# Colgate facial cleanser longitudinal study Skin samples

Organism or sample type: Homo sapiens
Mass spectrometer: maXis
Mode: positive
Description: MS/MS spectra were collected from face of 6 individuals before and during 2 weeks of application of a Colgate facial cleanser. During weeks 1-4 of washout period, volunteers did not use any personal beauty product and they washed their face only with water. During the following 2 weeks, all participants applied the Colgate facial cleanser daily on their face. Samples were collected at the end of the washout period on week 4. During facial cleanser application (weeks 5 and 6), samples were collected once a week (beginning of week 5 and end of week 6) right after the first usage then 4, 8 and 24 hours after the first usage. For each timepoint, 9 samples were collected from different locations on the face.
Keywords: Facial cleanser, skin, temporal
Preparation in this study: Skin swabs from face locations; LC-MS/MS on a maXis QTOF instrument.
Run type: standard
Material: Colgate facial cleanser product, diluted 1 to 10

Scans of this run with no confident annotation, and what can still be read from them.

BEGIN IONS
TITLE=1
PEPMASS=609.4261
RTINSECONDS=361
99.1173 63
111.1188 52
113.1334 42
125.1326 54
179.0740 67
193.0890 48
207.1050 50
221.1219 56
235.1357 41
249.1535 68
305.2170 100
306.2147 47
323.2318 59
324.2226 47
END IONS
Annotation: Possibly a dimer of the ion at 305.2170. Small ions: 125.1326 C9H17+, 113.1334 C8H17+, 99.1173 C7H15+. Formula: undetermined. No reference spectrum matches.

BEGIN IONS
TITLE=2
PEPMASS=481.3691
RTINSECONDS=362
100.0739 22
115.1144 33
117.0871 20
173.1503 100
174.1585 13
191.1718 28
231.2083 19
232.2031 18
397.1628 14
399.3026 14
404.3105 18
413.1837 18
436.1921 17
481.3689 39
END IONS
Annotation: Tentative composition C25H53O8+. A better scan would help confirm this. Some main peaks are unassigned, so the spectrum may be mixed.

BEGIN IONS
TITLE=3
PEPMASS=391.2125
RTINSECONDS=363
97.0647 13 C6H9O+
121.0991 11
311.2547 100 C17H36NaO3+ (loss of SO3)
312.1886 3
312.2678 8
333.3036 11
343.0760 6
345.1884 7
349.1745 8
349.2124 12
391.2071 23
END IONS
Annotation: [M+Na]+ of C17H36O6S; probably 2-(2-tridecoxyethoxy)ethyl hydrogen sulfate, CCCCCCCCCCCCCOCCOCCOS(=O)(=O)O or a near isomer.

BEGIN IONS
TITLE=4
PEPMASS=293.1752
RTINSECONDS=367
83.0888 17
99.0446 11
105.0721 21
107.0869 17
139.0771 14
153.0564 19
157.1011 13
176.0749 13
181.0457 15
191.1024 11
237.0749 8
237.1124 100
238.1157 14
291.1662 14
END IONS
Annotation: Tentative composition C17H25O4+.

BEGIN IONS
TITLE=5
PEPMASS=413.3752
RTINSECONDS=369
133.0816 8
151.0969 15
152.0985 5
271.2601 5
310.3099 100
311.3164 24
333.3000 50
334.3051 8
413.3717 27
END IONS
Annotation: Ranked ion formulas (unconfirmed): C24H49N2O3+ 0.21. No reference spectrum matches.

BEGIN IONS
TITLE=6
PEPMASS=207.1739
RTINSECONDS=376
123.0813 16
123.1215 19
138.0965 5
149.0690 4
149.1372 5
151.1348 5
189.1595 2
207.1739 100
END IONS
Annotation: Likely formula C14H22O ([M+H]+, ion C14H23O+).

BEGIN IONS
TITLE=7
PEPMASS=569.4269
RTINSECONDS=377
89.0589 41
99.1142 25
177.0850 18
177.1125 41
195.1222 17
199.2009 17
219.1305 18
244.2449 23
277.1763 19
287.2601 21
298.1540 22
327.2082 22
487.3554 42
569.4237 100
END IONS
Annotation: Tentative composition C29H61O10+. Some main peaks are unassigned, so the spectrum may be mixed.

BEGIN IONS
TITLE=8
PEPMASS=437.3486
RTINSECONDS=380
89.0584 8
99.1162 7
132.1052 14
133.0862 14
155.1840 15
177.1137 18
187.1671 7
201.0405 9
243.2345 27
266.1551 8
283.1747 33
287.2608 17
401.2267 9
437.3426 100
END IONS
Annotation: Tentative composition C23H49O7+.

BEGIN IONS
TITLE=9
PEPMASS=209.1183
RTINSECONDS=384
139.0381 100 C7H7O3+ (loss of C5H10)
167.3818 5
191.1690 38
209.1175 28 precursor
END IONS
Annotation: Tentative composition C12H17O3+. May be an in-source fragment.

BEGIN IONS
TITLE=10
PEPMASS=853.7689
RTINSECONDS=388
324.3270 100 C21H42NO+
325.3283 18
326.3320 4
427.3914 28
428.3919 7
807.9960 3
853.7724 21 precursor
END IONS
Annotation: Tentative composition C50H101N4O6+.
Candidates for C25H50N2O3 [2M+H]+, with the chance of each: carboxymethyl-dimethyl-[3-(octadecanoylamino)propyl]azanium, CCCCCCCCCCCCCCCCCC(=O)NCCC[N+](C)(C)CC(=O)[O-] 0.30; not listed 0.70

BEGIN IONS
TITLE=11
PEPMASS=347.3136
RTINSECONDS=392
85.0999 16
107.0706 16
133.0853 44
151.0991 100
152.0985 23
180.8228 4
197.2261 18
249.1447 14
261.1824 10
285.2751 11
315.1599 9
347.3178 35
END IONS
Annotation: Composition C20H43O4+; not identified further. A better scan would help confirm this. Some main peaks are unassigned, so the spectrum may be mixed.

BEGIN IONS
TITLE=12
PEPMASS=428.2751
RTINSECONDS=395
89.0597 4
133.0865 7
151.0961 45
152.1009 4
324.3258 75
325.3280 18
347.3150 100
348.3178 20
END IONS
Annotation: Tentatively 2-[2-(2-tetradecoxyethoxy)ethoxy]ethyl hydrogen sulfate, CCCCCCCCCCCCCCOCCOCCOCCOS(=O)(=O)O or a related isomer (C20H42O7S, [M+H]+). Likely class: Organic sulfuric acids and derivatives. What was isolated is the M+1 isotope of that ion.

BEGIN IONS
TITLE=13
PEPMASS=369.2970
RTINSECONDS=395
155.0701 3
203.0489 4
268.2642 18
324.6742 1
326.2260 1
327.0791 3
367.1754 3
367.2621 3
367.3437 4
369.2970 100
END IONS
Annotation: Tentative composition C20H42NaO4+. This ion alone may not settle the call.

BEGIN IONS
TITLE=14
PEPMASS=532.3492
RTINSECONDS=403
133.0843 14
169.0157 4
177.1121 16 C8H17O4+
195.1233 17 C8H19O5+
239.1473 18
391.3412 86 C22H47O5+ (loss of C2H7NO4S)
392.3424 29
393.3543 5
435.3639 72 C24H51O6+ (loss of H3NO3S)
436.3769 23
452.3919 100
453.3973 30
454.4038 6
457.3535 4
END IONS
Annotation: Tentative composition C24H54NO9S+.

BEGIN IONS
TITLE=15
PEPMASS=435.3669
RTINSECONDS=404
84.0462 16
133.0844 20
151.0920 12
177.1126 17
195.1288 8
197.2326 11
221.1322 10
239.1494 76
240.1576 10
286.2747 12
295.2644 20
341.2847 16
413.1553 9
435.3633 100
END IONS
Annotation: Likely formula C24H50O6 ([M+H]+, ion C24H51O6+).
